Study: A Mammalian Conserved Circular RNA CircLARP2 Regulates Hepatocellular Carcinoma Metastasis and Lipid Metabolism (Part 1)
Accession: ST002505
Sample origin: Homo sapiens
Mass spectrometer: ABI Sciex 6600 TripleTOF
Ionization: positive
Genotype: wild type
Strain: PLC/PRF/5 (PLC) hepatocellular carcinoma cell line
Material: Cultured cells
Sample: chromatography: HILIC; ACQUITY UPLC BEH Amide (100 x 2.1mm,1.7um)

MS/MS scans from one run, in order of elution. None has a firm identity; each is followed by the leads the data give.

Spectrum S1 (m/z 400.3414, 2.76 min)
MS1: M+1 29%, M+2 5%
abundant at m/z 85.029 [C4H5O2+].
less abundant at m/z 400.338 [precursor].
low abundance at m/z 60.078, 95.085, 109.099, 144.096, 239.234, 341.266 [C20H37O4+ loss of C3H9N], 341.282.
Interpretation: Ion formula C23H46NO4+; adduct and structure open. Likely class: Fatty Acyls. This scan alone may not settle the call.

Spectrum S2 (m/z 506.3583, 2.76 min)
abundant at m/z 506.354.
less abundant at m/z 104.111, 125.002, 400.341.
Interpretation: Best ion formula, uncertain: C26H53NO6P+.

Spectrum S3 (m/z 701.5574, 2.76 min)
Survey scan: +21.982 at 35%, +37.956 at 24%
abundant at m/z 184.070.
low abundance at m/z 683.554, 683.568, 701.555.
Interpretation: Ion formula C39H78N2O6P+; adduct and structure open. This scan alone may not settle the call.

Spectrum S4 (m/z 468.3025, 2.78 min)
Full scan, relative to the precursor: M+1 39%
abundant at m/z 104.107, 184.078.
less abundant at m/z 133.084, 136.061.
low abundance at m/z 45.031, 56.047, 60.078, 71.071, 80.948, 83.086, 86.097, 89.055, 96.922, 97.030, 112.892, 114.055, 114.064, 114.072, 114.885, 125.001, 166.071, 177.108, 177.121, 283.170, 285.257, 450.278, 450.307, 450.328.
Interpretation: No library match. No formula scored well. Low-mass fragments fit 104.107 C5H14NO+, 86.097 C5H12N+. Commonly read as 104.107 (choline), though other structures fit.

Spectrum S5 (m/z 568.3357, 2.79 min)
abundant at m/z 104.109, 184.076 [C12H10NO+].
less abundant at m/z 568.340 [precursor].
low abundance at m/z 86.088, 86.101, 136.061, 385.261, 433.135, 509.223, 509.264, 525.176, 550.331 [C30H49NO6P+ loss of H2O].
Interpretation: A weak lead: LPC 22:6, C30H50NO7P, [M+H]+.

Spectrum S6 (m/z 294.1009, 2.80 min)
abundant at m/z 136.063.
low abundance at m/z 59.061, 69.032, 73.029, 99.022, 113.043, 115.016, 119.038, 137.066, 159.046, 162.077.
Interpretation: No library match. No formula scored well.

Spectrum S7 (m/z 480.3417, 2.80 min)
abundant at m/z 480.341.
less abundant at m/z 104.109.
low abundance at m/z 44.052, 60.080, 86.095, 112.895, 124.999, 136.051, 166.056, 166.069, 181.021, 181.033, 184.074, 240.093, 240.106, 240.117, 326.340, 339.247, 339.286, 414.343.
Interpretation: Ion formula C24H51NO6P+; adduct and structure open.

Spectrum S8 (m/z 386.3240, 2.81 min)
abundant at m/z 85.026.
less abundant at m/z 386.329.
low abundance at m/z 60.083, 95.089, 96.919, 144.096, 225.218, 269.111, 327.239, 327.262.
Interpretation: Best ion formula, uncertain: C22H44NO4+. This scan alone may not settle the call. Much of the strong signal is not assigned to this ion.

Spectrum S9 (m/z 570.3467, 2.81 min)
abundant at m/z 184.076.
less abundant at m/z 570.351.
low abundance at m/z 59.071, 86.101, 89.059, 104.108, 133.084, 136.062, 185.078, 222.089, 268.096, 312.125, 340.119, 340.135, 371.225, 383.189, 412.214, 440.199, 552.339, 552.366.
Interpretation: A weak lead: LPC 22:6, C30H50NO7P, [M+H]+. What was isolated is the M+2 isotope of that ion. The spectrum may be mixed.

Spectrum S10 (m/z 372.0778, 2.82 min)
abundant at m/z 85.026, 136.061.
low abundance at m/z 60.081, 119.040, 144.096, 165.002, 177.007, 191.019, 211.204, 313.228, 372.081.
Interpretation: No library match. No formula scored well. Low-mass fragments fit 60.081 C3H10N+.

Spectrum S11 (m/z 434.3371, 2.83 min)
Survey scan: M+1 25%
abundant at m/z 434.337 [precursor].
less abundant at m/z 86.097 [C5H12N+], 125.001, 184.072 [C5H15NO4P+].
low abundance at m/z 60.077, 80.948, 82.937, 125.009, 136.064, 140.909, 402.339.
Interpretation: C23H49NO4P+; most likely C23H48NO4P as [M+H]+. No structure assigned. Likely class: Organonitrogen compounds.
Possible structures for C23H48NO4P [M+H]+ (probability): oleylphosphocholine, CCCCCCCCC=CCCCCCCCCOP(=O)([O-])OCC[N+](C)(C)C 30%; not listed 70%

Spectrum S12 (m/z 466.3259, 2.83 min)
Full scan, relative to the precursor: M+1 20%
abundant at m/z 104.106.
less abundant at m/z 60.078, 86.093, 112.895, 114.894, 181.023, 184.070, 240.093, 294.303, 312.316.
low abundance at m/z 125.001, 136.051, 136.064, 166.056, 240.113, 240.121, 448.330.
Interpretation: Ion formula C23H49NO6P+; adduct and structure open. This scan alone may not settle the call.

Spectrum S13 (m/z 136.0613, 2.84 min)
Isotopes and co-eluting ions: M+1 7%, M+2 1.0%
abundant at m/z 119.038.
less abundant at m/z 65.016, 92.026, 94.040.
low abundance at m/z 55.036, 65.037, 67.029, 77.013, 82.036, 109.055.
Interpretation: Best ion formula, uncertain: C4H10NO4+. Possibly formed in the source.

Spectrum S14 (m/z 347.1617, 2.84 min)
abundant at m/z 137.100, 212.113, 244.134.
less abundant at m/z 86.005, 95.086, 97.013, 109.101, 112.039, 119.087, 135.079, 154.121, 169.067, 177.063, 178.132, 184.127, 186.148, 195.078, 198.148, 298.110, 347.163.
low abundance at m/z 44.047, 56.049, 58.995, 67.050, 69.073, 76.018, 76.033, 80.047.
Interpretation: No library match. No formula scored well. Low-mass fragments fit 112.039 C5H6NO2+, 95.086 C7H11+, 56.049 C3H6N+.

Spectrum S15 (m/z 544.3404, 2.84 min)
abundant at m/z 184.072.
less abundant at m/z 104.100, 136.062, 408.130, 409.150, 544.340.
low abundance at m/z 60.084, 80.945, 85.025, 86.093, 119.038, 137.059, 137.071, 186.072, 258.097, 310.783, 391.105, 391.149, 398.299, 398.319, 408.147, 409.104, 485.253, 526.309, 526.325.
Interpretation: Ion formula C28H51NO7P+; adduct and structure open.

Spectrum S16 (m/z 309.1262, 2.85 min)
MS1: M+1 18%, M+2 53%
abundant at m/z 128.052 [C6H10NS+], 128.062, 174.062.
less abundant at m/z 59.061 [C2H7N2+], 91.056 [C4H11S+], 100.040 [C4H6NO2+], 136.071, 146.061.
low abundance at m/z 74.005 [C2H4NS+], 86.002, 87.024, 87.029, 100.054, 102.031, 136.051, 162.093, 177.106 [C7H17N2OS+], 191.087 [C12H15S+].
Interpretation: [M+H]+ of C15H20N2O3S; best candidate, uncertain: benzylpenilloic acid, CC1(C)SC(CNC(=O)Cc2ccccc2)NC1C(=O)O.
Possible structures for C15H20N2O3S [M+H]+ (probability): benzylpenilloic acid, CC1(C)SC(CNC(=O)Cc2ccccc2)NC1C(=O)O 59%; not listed 41%

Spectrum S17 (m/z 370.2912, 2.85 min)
abundant at m/z 85.028 [C4H5O2+].
low abundance at m/z 60.080 [C3H10N+], 109.102 [C8H13+], 173.129, 209.191 [C14H25O+], 311.217.
Interpretation: Best ion formula, uncertain: C21H40NO4+.

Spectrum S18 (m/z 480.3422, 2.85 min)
abundant at m/z 480.341 [precursor].
less abundant at m/z 104.106 [C5H14NO+].
low abundance at m/z 60.078, 69.068 [C5H9+], 86.096 [C5H12N+], 112.891, 125.003, 136.058, 166.058, 181.023, 184.065, 240.102, 306.749, 339.244, 339.257, 339.275, 339.306, 462.312.
Interpretation: C24H51NO6P+; most likely C24H50NO6P as [M+H]+. No structure assigned. Likely class: Glycerophospholipids.

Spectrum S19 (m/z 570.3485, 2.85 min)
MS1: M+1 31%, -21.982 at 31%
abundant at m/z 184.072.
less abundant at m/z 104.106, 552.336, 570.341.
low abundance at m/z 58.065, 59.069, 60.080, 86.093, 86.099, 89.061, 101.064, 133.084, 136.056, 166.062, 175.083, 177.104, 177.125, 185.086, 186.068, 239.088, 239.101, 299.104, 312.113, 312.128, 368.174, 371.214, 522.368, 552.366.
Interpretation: A weak lead: LPC 22:6, C30H50NO7P, [M+H]+. What was isolated is the M+2 isotope of that ion.
